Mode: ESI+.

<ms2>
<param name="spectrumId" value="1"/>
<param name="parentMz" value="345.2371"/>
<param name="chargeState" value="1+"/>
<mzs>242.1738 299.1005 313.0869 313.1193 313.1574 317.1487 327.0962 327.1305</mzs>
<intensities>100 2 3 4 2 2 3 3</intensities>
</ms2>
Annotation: Ranked ion formulas (unconfirmed): C17H33N2O5+ (score 0.33, explains 39%). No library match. RT = 245 s

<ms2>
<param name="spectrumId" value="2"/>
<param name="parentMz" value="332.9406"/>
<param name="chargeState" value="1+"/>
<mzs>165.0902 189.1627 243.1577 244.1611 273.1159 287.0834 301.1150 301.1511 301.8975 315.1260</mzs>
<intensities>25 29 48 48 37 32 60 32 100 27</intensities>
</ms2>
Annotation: Mass differences fit CH5N to 301.8975. Formula: undetermined. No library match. RT = 316 s

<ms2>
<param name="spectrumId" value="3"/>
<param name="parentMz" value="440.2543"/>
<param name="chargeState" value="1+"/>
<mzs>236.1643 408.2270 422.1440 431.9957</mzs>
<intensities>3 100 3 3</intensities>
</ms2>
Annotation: Mass differences fit CH4O to 408.2270. Ranked ion formulas (unconfirmed): C23H39NO5P+ (score 0.49, explains 61%). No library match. RT = 349 s

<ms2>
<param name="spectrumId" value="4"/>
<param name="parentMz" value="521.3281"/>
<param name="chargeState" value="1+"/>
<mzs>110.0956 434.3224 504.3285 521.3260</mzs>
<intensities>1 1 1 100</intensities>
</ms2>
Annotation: The ion is C24H50NaO10+. Another ion of the same compound would help confirm this. RT = 351 s

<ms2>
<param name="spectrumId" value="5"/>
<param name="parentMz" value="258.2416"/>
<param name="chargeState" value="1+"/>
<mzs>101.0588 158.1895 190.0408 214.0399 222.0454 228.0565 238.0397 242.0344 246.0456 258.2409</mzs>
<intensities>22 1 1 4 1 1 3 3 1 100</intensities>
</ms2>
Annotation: Ion formula probably C15H32NO2+. RT = 359 s.
Peak assignments: 258.2409 precursor; 158.1895 C10H24N+; 101.0588 C5H9O2+

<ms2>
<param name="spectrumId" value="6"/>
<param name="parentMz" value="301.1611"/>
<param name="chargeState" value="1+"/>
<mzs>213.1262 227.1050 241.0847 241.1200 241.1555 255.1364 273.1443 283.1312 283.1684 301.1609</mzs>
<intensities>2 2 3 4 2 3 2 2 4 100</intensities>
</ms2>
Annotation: Likely calcium adduct ion: CaC13H29N2OS+. RT = 386 s

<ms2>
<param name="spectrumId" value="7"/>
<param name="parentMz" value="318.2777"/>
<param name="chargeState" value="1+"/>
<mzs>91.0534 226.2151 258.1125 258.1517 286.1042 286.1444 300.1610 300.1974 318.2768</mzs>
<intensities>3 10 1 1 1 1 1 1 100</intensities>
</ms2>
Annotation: Likely formula C21H36NO ([M]+, ion C21H36NO+). A better scan would help confirm this. RT = 401 s.
Chance of each structure for C21H36NO [M]+: CC(=O)CCCCCCCCCC[N+](C)(C)Cc1ccccc1 (in silico), p=19%; not listed, p=81%
Peak assignments: 318.2768 precursor; 226.2151 C14H28NO+ (C7H8 lost); 91.0534 C7H7+

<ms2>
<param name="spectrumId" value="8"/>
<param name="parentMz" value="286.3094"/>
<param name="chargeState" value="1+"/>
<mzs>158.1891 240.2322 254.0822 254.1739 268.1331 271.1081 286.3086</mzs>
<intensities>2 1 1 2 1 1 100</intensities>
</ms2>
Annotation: Ion formula probably C18H40NO+. RT = 415 s

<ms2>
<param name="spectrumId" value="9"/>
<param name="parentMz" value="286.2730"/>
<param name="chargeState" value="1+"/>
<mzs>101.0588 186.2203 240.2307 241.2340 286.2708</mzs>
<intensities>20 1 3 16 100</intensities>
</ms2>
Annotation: Ion formula probably C17H36NO2+. RT = 444 s.
Chance of each structure for C17H35NO2 [M+H]+: 5-(dodecylamino)pentanoic acid, CCCCCCCCCCCCNCCCCC(=O)O, p=13%; not listed, p=87%
Peak assignments: 286.2708 precursor; 240.2307 C15H30NO+ (C2H6O lost); 186.2203 C12H28N+; 101.0588 C5H9O2+

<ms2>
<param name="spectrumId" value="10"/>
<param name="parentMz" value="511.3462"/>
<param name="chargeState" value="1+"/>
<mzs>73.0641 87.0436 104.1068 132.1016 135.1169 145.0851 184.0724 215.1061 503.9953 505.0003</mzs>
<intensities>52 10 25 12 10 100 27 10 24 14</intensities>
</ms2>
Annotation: Likely formula C25H50O10 ([M+H]+, ion C25H51O10+). A better scan would help confirm this. RT = 504 s.
Chance of each structure for C25H50O10 [M+H]+: CCCCCCCC(=O)OCCOCCOCCOCCOCCOCCOCCOCCOC, p=12%; CCCCCCCCC(=O)OCCOCCOCCOCCOCCOCCOCCOCCO, p=6%; not listed, p=82%
Peak assignments: 215.1061 C14H15O2+; 184.0724 C9H12O4+•; 145.0851 C7H13O3+; 135.1169 C10H15+; 87.0436 C4H7O2+; 73.0641 C4H9O+

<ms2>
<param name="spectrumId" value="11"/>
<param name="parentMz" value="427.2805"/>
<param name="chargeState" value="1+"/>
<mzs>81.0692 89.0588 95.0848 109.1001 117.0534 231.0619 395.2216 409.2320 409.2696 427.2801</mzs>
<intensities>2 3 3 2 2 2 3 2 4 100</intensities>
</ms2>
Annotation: Ion formula probably C25H40NaO4+. RT = 571 s.
Peak assignments: 427.2801 precursor; 409.2696 C25H38NaO3+ (H2O lost); 231.0619 C11H12NaO4+; 117.0534 C5H9O3+; 109.1001 C8H13+; 95.0848 C7H11+; 81.0692 C6H9+

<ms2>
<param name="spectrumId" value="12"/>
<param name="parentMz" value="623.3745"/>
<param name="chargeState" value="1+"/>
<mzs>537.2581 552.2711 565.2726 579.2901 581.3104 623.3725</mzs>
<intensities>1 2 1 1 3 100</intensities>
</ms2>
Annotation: The ion is C32H56NaO10+. A better scan would help confirm this. RT = 614 s

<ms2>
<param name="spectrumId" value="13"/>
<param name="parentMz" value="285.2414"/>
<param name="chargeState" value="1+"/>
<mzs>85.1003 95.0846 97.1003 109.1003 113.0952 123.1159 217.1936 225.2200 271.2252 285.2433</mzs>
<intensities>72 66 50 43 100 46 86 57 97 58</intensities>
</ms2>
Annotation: Likely formula C17H32O3 ([M+H]+, ion C17H33O3+). RT = 615 s.
Chance of each structure for C17H32O3 [M+H]+: methyl 12-oxohexadecanoate, CCCCC(=O)CCCCCCCCCCC(=O)OC, p=10%; methyl 11-oxohexadecanoate, CCCCCC(=O)CCCCCCCCCC(=O)OC, p=3%; not listed, p=87%
Peak assignments: 285.2433 precursor; 271.2252 C16H31O3+ (CH2 lost); 225.2200 C15H29O+ (C2H4O2 lost); 217.1936 C16H25+ (CH8O3 lost); 123.1159 C9H15+; 113.0952 C7H13O+; 109.1003 C8H13+; 97.1003 C7H13+; 95.0846 C7H11+; 85.1003 C6H13+

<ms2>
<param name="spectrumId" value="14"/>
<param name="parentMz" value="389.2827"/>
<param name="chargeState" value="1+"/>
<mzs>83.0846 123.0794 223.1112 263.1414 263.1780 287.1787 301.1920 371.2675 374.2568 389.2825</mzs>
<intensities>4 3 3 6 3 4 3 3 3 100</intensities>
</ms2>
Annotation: Ion formula probably C28H37O+. A better scan would help confirm this. RT = 691 s.
Peak assignments: 389.2825 precursor; 374.2568 C27H34O+•; 301.1920 C23H25+ (C5H12O lost); 263.1780 C20H23+; 263.1414 C19H19O+; 223.1112 C16H15O+; 123.0794 C8H11O+; 83.0846 C6H11+

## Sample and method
Source given for the study: environmental samples
Instrument: LTQ Orbitrap Elite
Study design: Coastal water and aerosol samples were collected near a sewage-polluted river mouth and at a reference site to test whether coastal water pollution transfers to air in sea spray aerosol. Non-targeted LC-MS/MS was used to find chemical links between polluted water and aerosol.
Sample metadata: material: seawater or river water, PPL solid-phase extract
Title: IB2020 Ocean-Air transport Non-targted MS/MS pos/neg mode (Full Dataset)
